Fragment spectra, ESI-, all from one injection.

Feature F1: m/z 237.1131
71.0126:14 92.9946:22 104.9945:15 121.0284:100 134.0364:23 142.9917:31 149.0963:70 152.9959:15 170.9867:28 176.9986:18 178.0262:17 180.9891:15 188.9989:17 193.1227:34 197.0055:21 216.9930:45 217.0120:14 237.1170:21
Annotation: Assigned ions: 193.1227 C12H17O2-, 149.0963 C10H13O-, 121.0284 C7H5O2-. Ion formula probably C13H17O4-. The spectrum may be mixed. Elutes at 5.6 min. CE 40.

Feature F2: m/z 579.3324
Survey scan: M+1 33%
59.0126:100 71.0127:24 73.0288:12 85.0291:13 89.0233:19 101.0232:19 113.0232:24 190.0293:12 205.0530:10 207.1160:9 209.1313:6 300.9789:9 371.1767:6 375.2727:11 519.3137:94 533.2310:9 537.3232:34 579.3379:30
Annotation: Not annotated. Elutes at 5.6 min. CE 40.

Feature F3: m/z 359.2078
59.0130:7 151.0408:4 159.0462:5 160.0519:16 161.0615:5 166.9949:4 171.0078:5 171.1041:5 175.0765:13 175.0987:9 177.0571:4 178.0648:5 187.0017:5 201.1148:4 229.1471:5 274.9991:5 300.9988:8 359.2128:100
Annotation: Not annotated. The spectrum may be mixed. Elutes at 5.6 min. CE 40.

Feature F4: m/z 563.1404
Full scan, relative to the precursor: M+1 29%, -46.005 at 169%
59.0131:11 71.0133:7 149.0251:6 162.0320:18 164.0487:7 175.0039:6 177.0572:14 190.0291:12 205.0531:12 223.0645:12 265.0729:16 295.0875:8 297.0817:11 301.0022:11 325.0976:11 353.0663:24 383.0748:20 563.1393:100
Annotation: Assigned ions: 383.0748 C20H15O8-, 301.0022 C7H9O13-, 59.0131 C2H3O2-. The ion is C26H27O14-. Elutes at 5.6 min. CE 40.

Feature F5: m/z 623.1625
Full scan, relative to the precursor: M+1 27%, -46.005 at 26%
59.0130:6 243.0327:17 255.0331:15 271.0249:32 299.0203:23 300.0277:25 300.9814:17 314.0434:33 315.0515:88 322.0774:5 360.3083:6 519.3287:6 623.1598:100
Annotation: Ion formula probably C28H31O16-. This ion alone may not settle the call. Elutes at 5.6 min. CE 40.

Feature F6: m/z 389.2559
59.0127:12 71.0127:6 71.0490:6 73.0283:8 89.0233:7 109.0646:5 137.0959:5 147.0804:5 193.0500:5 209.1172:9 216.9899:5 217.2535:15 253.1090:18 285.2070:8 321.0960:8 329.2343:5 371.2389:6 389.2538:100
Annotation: Unassigned. The spectrum may be mixed. Elutes at 5.6 min. CE 40.

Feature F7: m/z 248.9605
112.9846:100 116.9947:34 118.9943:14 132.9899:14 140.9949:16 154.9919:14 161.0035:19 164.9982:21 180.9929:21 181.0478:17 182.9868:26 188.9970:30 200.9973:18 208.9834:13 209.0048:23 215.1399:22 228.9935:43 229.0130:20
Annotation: No confident match or formula. The spectrum may be mixed. Elutes at 5.6 min. CE 40.

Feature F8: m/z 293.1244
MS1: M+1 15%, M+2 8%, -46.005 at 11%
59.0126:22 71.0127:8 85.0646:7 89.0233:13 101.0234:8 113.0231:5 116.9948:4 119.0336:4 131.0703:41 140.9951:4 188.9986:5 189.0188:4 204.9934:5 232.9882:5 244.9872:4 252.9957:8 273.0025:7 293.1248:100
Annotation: Precursor loses C6H10O5 to 131.0703. Elutes at 5.6 min. CE 40.

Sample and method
Organism or sample type: Triticum aestivum
Instrument: Thermo Q Exactive HF-X Orbitrap
Material: grain
Strain: Zhoumai 22
Extract: 80% methanol
Method: negative polarity, C18
Sample: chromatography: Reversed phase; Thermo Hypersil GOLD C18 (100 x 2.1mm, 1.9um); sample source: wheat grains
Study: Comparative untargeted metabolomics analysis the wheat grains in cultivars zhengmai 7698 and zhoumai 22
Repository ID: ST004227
